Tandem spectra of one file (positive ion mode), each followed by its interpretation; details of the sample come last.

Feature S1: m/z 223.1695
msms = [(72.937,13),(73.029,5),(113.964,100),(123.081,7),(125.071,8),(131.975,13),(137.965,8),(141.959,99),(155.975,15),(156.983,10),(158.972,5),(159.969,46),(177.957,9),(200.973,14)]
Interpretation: Ion C14H23O2+, likely [M+H]+ of C14H22O2; structure open. Much of the strong signal is not assigned to this ion. Elutes at 362 s.

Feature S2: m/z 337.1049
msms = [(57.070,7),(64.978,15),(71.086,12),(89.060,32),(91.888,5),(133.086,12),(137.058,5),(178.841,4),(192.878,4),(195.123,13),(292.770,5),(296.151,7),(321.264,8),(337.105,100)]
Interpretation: Composition C18H18NaO5+; not identified further. Another ion of the same compound would help confirm this. Elutes at 362 s.

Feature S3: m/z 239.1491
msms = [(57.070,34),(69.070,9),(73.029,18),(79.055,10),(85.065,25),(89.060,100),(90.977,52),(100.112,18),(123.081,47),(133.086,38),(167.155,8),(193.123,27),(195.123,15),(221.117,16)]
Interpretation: [M+H]+ of C10H22O6, probably pentaethylene glycol, OCCOCCOCCOCCOCCO. Elutes at 361 s.
Candidates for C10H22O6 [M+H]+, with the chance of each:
- pentaethylene glycol, OCCOCCOCCOCCOCCO, p=0.81
- something else, p=0.19
Assigned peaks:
- 195.123 C8H19O5+
- 133.086 C6H13O3+ (piece *CCOCCOCCO)
- 123.081 C8H11O+
- 89.060 C4H9O2+ (piece *CCOCCO)
- 85.065 C5H9O+
- 79.055 C6H7+
- 73.029 C3H5O2+
- 69.070 C5H9+
- 57.070 C4H9+

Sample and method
Mass spectrometer: Q Exactive
Study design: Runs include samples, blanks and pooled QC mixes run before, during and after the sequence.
Method: middle of sequence
Run type: blank
Dataset: Laboratory UC Berkeley Metabolomics
